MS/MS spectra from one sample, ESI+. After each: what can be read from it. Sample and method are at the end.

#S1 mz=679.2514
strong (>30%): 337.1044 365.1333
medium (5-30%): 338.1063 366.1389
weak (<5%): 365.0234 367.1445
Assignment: Candidate ion formulas, none certain: C40H39O10+ (score 0.20, explains 97%). RT 3.8 min.

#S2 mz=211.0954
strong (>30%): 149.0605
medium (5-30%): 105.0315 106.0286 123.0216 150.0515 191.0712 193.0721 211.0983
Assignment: [M+H]+ of C11H14O4, probably 2-(2-Hydroxyethoxy)ethyl benzoate, O=C(OCCOCCO)c1ccccc1. RT 3.7 min.
Peaks: 105.0315 C7H5O+ benzoyl | 149.0605 C9H9O2+ (*CCOC(=O)c1ccccc1) | 211.0983 C11H15O4+ (precursor)
Possible structures for C11H14O4 [M+H]+ (probability): 0.80 2-(2-Hydroxyethoxy)ethyl benzoate, O=C(OCCOCCO)c1ccccc1 | 0.20 something else

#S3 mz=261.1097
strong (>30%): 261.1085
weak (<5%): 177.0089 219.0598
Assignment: Ion formula C13H18NaO4+; adduct and structure open. This ion alone may not settle the call. RT 3.6 min.

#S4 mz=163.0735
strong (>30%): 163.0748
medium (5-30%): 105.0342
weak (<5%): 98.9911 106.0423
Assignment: Best ion formula, uncertain: C10H11O2+. RT 3.7 min.
Peaks: 105.0342 C7H5O+ | 163.0748 C10H11O2+ (precursor)
Possible structures for C10H10O2 [M+H]+ (probability): 0.35 Allyl benzoate, C=CCOC(=O)c1ccccc1 | 0.07 Benzoylacetone, CC(=O)CC(=O)c1ccccc1 | 0.58 something else

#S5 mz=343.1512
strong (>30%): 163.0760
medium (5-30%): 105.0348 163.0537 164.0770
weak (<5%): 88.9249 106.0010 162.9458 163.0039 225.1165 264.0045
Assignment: [M+H]+ of C20H22O5; best candidate, uncertain: Di(propylene glycol) dibenzoate, CC(COCC(C)OC(=O)c1ccccc1)OC(=O)c1ccccc1. This scan alone may not settle the call. RT 3.7 min.
Peaks: 105.0348 C7H5O+ | 163.0537 C13H7+ | 163.0760 C10H11O2+
Possible structures for C20H22O5 [M+H]+ (probability): 0.57 Di(propylene glycol) dibenzoate, CC(COCC(C)OC(=O)c1ccccc1)OC(=O)c1ccccc1 | 0.05 2-(2-benzoyloxypropoxy)propyl benzoate, CC(COC(=O)c1ccccc1)OCC(C)OC(=O)c1ccccc1 | 0.38 something else

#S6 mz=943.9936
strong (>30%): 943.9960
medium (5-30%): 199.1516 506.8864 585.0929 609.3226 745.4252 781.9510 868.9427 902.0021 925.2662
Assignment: Mass differences fit C6H10O5 to 781.9510. RT 3.7 min.

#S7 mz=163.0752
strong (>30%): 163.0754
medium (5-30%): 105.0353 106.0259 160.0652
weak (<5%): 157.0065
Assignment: Best ion formula, uncertain: C10H11O2+. RT 3.7 min.
Peaks: 105.0353 C7H5O+ | 163.0754 C10H11O2+ (precursor)
Possible structures for C10H10O2 [M+H]+ (probability): 0.35 Benzoylacetone, CC(=O)CC(=O)c1ccccc1 | 0.04 Allyl benzoate, C=CCOC(=O)c1ccccc1 | 0.61 something else

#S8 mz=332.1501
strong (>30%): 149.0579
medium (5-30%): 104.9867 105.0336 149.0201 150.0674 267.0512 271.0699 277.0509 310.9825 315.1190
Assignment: C18H22NO5+; most likely C18H18O5 as [M+NH4]+. No structure assigned. This scan alone may not settle the call. RT 3.7 min.
Peaks: 105.0336 C7H5O+ | 149.0579 C9H9O2+ | 315.1190 C18H19O5+
Possible structures for C18H18O5 [M+NH4]+ (probability): 0.43 Diethylene glycol dibenzoate, O=C(OCCOCCOC(=O)c1ccccc1)c1ccccc1 | 0.57 something else

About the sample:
Source given for the study: environmental samples
Mass spectrometer: maXis
Material: soil swab near human cadaver
Setting: semi-arid steppe facility
Method: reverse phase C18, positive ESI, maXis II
Treatment: cadaver decomposition
Dataset: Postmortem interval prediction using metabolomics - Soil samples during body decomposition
